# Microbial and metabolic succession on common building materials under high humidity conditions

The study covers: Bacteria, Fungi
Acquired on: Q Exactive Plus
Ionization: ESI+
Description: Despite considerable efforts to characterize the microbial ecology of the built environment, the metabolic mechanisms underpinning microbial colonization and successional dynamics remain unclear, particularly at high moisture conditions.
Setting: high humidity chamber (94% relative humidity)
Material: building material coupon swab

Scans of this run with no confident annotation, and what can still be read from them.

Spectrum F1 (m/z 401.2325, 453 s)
73.0288:4
87.0443:3
89.0599:16
114.0913:4 "C6H12NO+"
130.0653:3
133.0860:8
144.0802:4 "C10H10N+"
159.0912:100 "C10H11N2+"
160.0951:5
171.0911:65 "C11H11N2+"
172.0949:3
185.1066:21 "C12H13N2+"
226.1232:13 "C15H16NO+"
241.1333:20 "C15H17N2O+"
243.1480:24 "C15H19N2O+"
312.1500:3
326.1647:11 "C22H20N3+ (C3H9NO lost)"
329.1743:39 "C21H21N4+ (C4H8O lost)"
330.1786:5
367.1765:4
384.2080:3
401.2355:12 "C25H29N4O+ (precursor)"
Assignment: Best ion formula, uncertain: C25H29N4O+.

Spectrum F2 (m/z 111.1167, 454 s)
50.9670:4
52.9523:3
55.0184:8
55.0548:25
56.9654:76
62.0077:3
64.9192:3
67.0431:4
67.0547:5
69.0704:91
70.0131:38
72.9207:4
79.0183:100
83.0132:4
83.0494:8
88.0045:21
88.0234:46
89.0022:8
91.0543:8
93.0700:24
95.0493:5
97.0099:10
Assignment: Composition C8H15+; not identified further. This scan alone may not settle the call. Some main peaks are unassigned, so the spectrum may be mixed.

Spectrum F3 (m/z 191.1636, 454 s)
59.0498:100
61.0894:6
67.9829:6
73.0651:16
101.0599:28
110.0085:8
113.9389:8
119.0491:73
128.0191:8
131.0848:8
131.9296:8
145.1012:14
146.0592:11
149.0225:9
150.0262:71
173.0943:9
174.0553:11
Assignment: Best ion formula, uncertain: C10H23O3+. Some main peaks are unassigned, so the spectrum may be mixed.

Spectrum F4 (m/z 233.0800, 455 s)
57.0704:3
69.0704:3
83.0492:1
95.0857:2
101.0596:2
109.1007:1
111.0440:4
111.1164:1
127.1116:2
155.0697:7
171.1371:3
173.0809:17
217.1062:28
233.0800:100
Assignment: Composition C13H13O4+; not identified further. This scan alone may not settle the call.

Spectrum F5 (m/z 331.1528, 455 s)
91.0544:100 "C7H7+"
92.0577:8
98.9843:88
114.0915:9
137.0597:28 "C8H9O2+"
149.0228:39 "C8H5O3+"
149.0594:18 "C9H9O2+"
150.0271:6
151.0747:58 "C9H11O2+"
163.0751:8 "C10H11O2+"
181.0845:7
189.0907:25 "C12H13O2+"
209.1162:7 "C12H17O3+"
223.0741:6
227.1063:31 "C15H15O2+"
239.2622:6
253.0841:7 "C16H13O3+ (C3H10O2 lost)"
253.1239:9
255.1011:25 "C16H15O3+ (C3H8O2 lost)"
285.1125:6 "C17H17O4+ (C2H6O lost)"
287.1273:10 "C17H19O4+ (C2H4O lost)"
308.8998:12
Assignment: Ion C19H23O5+, likely [M+H]+ of C19H22O5; structure open.

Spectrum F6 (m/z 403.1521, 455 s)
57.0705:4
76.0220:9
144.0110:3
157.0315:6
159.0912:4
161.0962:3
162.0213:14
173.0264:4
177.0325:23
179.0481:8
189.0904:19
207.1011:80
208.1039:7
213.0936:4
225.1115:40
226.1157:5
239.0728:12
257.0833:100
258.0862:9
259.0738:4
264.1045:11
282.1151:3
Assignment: Tentative formulas, best first: C17H27N2O7S+ 0.17.

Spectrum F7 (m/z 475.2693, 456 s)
170.0953:7 "C12H12N+"
183.0914:14 "C12H11N2+"
185.1070:8 "C12H13N2+"
198.0905:42 "C13H12NO+"
201.1020:7 "C12H13N2O+"
215.1174:93 "C13H15N2O+"
216.1199:7
255.1495:9 "C16H19N2O+"
256.1527:7
273.1615:6
323.1526:12 "C20H21NO3+•"
341.1631:42 "C23H21N2O+"
358.1936:7
382.1918:26 "C25H24N3O+ (C3H11NO2 lost)"
385.2012:100 "C24H25N4O+ (C4H10O2 lost)"
386.2050:27
399.2160:8 "C25H27N4O+ (C3H8O2 lost)"
400.2004:96 "C25H26N3O2+ (C3H9NO lost)"
401.2059:22
439.2487:12 "C28H31N4O+ (2 H2O lost)"
457.2607:12 "C28H33N4O2+ (H2O lost)"
475.2701:97 "C28H35N4O3+ (precursor)"
Assignment: Ion C28H35N4O3+, likely [M+H]+ of C28H34N4O3; structure open.

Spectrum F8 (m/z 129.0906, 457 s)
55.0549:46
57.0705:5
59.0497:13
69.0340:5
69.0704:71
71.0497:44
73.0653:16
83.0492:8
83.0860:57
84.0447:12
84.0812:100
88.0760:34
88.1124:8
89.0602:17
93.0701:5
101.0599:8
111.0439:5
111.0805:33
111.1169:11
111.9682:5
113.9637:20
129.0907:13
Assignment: Neutral losses: H2O to 111.0805, CH2O2 to 83.0860, C2H4O2 to 69.0704. Fragments with one fitting formula: 101.0599 C5H9O2+, 89.0602 C4H9O2+, 88.0760 C4H10NO+, 84.0812 C5H10N+, 84.0447 C4H6NO+, 83.0860 C6H11+, 73.0653 C4H9O+, 71.0497 C4H7O+, 69.0704 C5H9+, 59.0497 C3H7O+, 57.0705 C4H9+, 55.0549 C4H7+.

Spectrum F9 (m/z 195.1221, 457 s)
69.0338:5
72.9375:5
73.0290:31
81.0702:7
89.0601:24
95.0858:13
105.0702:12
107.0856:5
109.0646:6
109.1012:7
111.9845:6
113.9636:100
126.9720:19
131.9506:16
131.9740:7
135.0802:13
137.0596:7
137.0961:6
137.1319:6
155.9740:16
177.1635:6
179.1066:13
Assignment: Ion C8H19O5+, likely [M+H]+ of C8H18O5; structure open. Some main peaks are unassigned, so the spectrum may be mixed.

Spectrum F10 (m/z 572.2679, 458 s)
131.0489:4
137.0592:3
147.0437:3
151.0750:4 "C9H11O2+"
161.0592:6 "C10H9O2+"
163.0748:25 "C10H11O2+"
167.0698:100 "C9H11O3+"
168.0732:5
177.0906:4 "C11H13O2+"
179.0697:5 "C10H11O3+"
181.0854:11 "C10H13O3+"
187.0748:4 "C12H11O2+"
193.0854:34 "C11H13O3+"
201.0904:3
219.1009:4
233.1165:7 "C14H17O3+"
237.1116:5 "C13H17O4+"
249.1113:20 "C14H17O4+"
250.1148:19
251.1165:3
323.1268:4
355.1520:7
Assignment: [M+NH4]+ of C27H38O12; a weak lead is Ssioriside, COc1cc(CC(CO)C(COC2OCC(O)C(O)C2O)Cc2cc(OC)c(O)c(OC)c2)cc(OC)c1O or something close to it. Likely class: Lignan glycosides.
Chance of each structure for C27H38O12 [M+NH4]+: Ssioriside, COc1cc(CC(CO)C(COC2OCC(O)C(O)C2O)Cc2cc(OC)c(O)c(OC)c2)cc(OC)c1O: 0.67; something else: 0.33

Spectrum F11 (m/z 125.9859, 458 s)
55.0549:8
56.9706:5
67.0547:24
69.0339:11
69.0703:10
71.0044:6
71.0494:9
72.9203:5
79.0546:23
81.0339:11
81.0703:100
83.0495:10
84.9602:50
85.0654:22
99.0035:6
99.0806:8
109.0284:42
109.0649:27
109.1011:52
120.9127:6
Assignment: Unknown.

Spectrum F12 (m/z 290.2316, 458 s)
84.9603:5
109.1012:81 "C8H13+"
121.1014:6 "C9H13+"
123.0434:31 "C7H7O2+"
123.0805:7 "C8H11O+"
127.1114:41 "C8H15O+"
139.0387:100
147.0438:16
149.1327:6 "C11H17+"
151.1116:15 "C10H15O+"
157.0834:6
165.0546:19
167.1435:6
169.0854:5
173.1317:6 "C13H17+"
191.1431:19 "C13H19O+ (C2H13NO3 lost)"
207.0651:9
209.1533:63 "C13H21O2+ (C2H11NO2 lost)"
227.1641:41 "C13H23O3+ (C2H9NO lost)"
228.1671:7
274.0484:7
275.0512:25
Assignment: Best ion formula, uncertain: C15H32NO4+.

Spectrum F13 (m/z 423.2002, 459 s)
105.0699:2
107.0495:5 "C7H7O+"
131.0489:6 "C9H7O+"
133.0648:4 "C9H9O+"
137.0956:11 "C9H13O+"
151.0739:3
161.0596:9 "C10H9O2+"
161.0958:22 "C11H13O+"
163.0747:16 "C10H11O2+"
165.0905:20 "C10H13O2+"
167.0698:100 "C9H11O3+"
168.0741:7
181.0858:7 "C10H13O3+"
189.0916:8 "C12H13O2+"
193.0854:21 "C11H13O3+"
207.1012:12 "C12H15O3+"
Assignment: Best ion formula, uncertain: C22H31O8+. Another ion of the same compound would help confirm this.

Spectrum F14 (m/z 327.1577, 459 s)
69.0701:2
98.0467:2
98.9843:100
105.0689:2
114.0914:2
121.0650:2
131.0492:4
133.0642:17 "C9H9O+"
135.0805:2
137.0592:47 "C8H9O2+"
151.0750:10 "C9H11O2+"
163.0747:45 "C10H11O2+"
164.0784:2
175.0742:3
295.1313:3
Assignment: Composition C20H23O4+; not identified further.
Chance of each structure: Secoisolariciresinol, COc1cc(CC(CO)C(CO)Cc2ccc(O)c(OC)c2)ccc1O as [M+H-2H2O]+: 0.30; CC=Cc1cc(OC)c2c(c1)C(C)C(c1ccc(O)c(OC)c1)O2 as [M+H]+: 0.05; something else: 0.65

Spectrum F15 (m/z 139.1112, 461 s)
55.0549:6 "C4H7+ (C5H8O lost)"
56.9654:100
67.0547:5 "C5H7+ (C4H8O lost)"
69.0340:7 "C4H5O+ (C5H10 lost)"
69.0704:33 "C5H9+ (C4H6O lost)"
79.0546:18 "C6H7+ (C3H8O lost)"
81.0701:27 "C6H9+ (C3H6O lost)"
83.0495:85 "C5H7O+ (C4H8 lost)"
84.9600:23
91.0548:5 "C7H7+ (C2H8O lost)"
93.0701:52 "C7H9+ (C2H6O lost)"
95.0493:5 "C6H7O+ (C3H8 lost)"
95.0859:29 "C7H11+ (C2H4O lost)"
97.0650:25 "C6H9O+ (C3H6 lost)"
98.9615:6
111.0439:14
114.0914:5
116.9717:13
121.0285:22
121.0386:5
121.1009:43 "C9H13+ (H2O lost)"
139.1112:71 "C9H15O+ (precursor)"
Assignment: Composition C9H15O+; not identified further.

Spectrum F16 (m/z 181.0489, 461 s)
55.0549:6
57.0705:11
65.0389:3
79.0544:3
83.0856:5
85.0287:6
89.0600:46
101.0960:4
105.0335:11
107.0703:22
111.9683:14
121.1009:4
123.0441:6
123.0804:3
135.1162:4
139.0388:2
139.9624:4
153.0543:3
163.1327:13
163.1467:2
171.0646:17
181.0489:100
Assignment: Best ion formula, uncertain: C9H9O4+.

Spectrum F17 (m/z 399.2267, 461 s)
69.0704:86 "C5H9+"
113.9362:5
114.0914:7 "C6H12NO+"
129.1020:4 "C6H13N2O+"
168.0112:4
242.1415:9
243.1482:61 "C15H19N2O+"
269.1281:6 "C16H17N2O2+"
297.1959:43 "C19H25N2O+"
321.1943:8 "C21H25N2O+ (C2H6O3 lost)"
339.2054:100 "C21H27N2O2+ (C2H4O2 lost)"
340.2096:19
399.2275:8 "C23H31N2O4+ (precursor)"
Assignment: Best ion formula, uncertain: C23H31N2O4+.
Chance of each structure for C23H30N2O4 [M+H]+: Secofumigaclavine B, C=CC(C)(C)C(=O)Nc1cccc2c1C(=O)CC1C2C(OC(C)=O)C(C)CN1C: 0.07; CCc1c(C)nc(OC)c(NC(C)=O)c1C(C)(OC(C)=O)c1cc(C)cc(C)c1: 0.05; something else: 0.88

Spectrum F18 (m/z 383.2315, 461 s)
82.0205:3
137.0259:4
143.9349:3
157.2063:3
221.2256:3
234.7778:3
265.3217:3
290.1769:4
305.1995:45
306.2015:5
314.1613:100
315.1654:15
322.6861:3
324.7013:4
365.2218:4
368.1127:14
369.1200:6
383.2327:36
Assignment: Tentative formulas, best first: C23H31N2O3+ 0.79. The first would be C23H30N2O3 as [M+H]+.

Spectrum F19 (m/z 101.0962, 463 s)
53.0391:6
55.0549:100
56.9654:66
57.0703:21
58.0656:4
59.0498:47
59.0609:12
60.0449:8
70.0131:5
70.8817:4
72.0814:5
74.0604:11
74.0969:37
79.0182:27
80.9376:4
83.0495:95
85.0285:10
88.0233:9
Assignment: Best ion formula, uncertain: C6H13O+. This scan alone may not settle the call.

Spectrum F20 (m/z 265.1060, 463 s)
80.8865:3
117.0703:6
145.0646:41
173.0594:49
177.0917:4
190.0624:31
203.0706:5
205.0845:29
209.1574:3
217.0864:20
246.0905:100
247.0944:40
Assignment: Neutral losses: C2H4O2 to 205.0845. Fragments with one fitting formula: 117.0703 C9H9+.

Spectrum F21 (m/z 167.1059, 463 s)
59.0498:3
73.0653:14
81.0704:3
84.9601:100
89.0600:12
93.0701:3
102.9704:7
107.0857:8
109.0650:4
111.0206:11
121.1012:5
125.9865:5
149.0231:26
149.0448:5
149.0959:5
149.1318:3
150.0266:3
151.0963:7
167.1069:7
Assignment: Ion C10H15O2+, likely [M+H]+ of C10H14O2; structure open. Some main peaks are unassigned, so the spectrum may be mixed.

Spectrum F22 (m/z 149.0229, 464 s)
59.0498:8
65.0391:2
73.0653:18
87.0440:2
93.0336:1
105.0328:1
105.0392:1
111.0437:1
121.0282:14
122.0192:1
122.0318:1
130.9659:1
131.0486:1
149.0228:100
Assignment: Composition C8H5O3+; not identified further. This scan alone may not settle the call.
